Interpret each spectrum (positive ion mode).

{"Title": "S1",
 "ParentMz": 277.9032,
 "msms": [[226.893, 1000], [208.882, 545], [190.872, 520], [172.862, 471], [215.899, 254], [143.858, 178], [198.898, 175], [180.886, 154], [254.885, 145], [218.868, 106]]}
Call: Reads as inorganic or metal-containing ion. (p = 0.80). Retention 12.4 min.

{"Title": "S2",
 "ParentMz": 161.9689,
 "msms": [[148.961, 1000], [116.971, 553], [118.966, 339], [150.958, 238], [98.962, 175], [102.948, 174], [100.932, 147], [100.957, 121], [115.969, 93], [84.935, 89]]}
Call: Reads as inorganic or metal-containing ion. (p = 0.80). Retention 12.2 min.

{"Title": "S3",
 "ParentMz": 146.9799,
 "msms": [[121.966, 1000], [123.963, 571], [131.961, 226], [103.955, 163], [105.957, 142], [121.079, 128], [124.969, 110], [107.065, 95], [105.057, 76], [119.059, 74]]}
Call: Reads as inorganic or metal-containing ion. (p = 0.80). Retention 12.1 min.

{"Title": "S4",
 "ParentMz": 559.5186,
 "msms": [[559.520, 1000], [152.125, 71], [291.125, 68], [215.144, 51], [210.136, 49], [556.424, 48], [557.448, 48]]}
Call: Composition C34H68N2NaO2+; not identified further. Another ion of the same compound would help confirm this. Retention 11.2 min.

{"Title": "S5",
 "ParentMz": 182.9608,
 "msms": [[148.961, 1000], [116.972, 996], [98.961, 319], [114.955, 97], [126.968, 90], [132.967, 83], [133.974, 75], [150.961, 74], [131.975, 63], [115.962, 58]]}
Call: Reads as inorganic or metal-containing ion. (p = 0.80). Retention 12.2 min.

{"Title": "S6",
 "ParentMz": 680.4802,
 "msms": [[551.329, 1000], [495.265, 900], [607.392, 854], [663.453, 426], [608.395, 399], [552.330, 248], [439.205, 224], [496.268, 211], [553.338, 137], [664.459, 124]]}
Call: [M+NH4]+ of C42H63O4P, probably Tris(2,4-di-tert-butylphenyl)phosphate, CC(C)(C)c1ccc(OP(=O)(Oc2ccc(C(C)(C)C)cc2C(C)(C)C)Oc2ccc(C(C)(C)C)cc2C(C)(C)C)c(C(C)(C)C)c1. Likely class: Organic phosphoric acids and derivatives. (p = 0.80). Retention 10.7 min.
Candidates for C42H63O4P [M+NH4]+, with the chance of each: Tris(2,4-di-tert-butylphenyl)phosphate, CC(C)(C)c1ccc(OP(=O)(Oc2ccc(C(C)(C)C)cc2C(C)(C)C)Oc2ccc(C(C)(C)C)cc2C(C)(C)C)c(C(C)(C)C)c1 (80%); none of these (20%)
Peak formulas, by exact mass: 663.453 = C42H64O4P+ (NH3 lost); 607.392 = C38H56O4P+ (C4H11N lost); 551.329 = C34H48O4P+; 495.265 = C30H40O4P+; 439.205 = C26H32O4P+

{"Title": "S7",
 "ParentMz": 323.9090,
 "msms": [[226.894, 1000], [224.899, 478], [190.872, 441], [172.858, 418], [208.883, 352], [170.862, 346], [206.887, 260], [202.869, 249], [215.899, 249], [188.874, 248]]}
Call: Reads as inorganic or metal-containing ion. (p = 0.65). Retention 12.4 min.

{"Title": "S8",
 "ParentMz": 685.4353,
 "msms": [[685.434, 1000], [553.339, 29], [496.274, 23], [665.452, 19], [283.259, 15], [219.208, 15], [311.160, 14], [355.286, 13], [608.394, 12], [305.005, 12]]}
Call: Best ion formula, uncertain: C42H63NaO4P+. Another ion of the same compound would help confirm this. Retention 10.7 min.

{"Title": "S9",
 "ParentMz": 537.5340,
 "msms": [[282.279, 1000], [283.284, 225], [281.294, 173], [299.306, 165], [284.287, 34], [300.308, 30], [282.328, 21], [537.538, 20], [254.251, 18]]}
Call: Tentatively N-[2-(hexadecanoylamino)ethyl]hexadecanamide, CCCCCCCCCCCCCCCC(=O)NCCNC(=O)CCCCCCCCCCCCCCC or a related isomer (C34H68N2O2, [M+H]+). Likely class: Fatty Acyls. (p = 0.68). Retention 11.2 min.
Candidates for C34H68N2O2 [M+H]+, with the chance of each: N-[2-(hexadecanoylamino)ethyl]hexadecanamide, CCCCCCCCCCCCCCCC(=O)NCCNC(=O)CCCCCCCCCCCCCCC (68%); none of these (32%)
Peak formulas, by exact mass: 537.538 = C34H69N2O2+ (precursor); 299.306 = C18H39N2O+; 282.279 = C18H36NO+; 281.294 = C18H37N2+

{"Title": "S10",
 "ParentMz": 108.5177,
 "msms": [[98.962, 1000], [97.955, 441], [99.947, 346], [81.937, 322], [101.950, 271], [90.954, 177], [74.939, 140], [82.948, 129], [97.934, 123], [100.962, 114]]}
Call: Reads as inorganic or metal-containing ion. (p = 0.80). Retention 12.2 min.

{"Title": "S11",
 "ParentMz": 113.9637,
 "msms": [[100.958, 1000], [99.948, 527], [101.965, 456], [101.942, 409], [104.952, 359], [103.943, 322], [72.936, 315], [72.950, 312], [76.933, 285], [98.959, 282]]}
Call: Reads as inorganic or metal-containing ion. (p = 0.65). Retention 12.2 min.

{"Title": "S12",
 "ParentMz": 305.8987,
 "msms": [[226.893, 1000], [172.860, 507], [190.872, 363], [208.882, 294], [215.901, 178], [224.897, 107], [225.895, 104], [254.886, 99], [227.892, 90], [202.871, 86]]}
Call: Reads as inorganic or metal-containing ion. (p = 0.80). Retention 12.3 min.

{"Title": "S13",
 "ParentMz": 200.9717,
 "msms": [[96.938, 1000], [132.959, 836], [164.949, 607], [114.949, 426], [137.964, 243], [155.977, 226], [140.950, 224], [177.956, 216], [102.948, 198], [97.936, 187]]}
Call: Reads as inorganic or metal-containing ion. A better scan would help confirm this. (p = 0.78). Retention 12.1 min.

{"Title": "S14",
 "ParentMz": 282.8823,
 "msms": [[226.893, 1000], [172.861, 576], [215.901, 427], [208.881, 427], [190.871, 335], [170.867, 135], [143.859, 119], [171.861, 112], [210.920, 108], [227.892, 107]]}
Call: Reads as inorganic or metal-containing ion. (p = 0.80). Retention 12.4 min.

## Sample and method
Acquired on: impact
Study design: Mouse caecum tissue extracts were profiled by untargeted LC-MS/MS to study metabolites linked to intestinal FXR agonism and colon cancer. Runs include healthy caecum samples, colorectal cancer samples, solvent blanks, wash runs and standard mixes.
Sample metadata: material: standard mix (sulfamethazine, sulfadimethoxine); method: C18 RP-UHPLC, Bruker Maxis Impact, positive ESI; run type: standard
Title: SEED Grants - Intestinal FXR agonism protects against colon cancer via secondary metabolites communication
Tags: SEED Grants, Mouse, GNPS, Metabolomics
Accession: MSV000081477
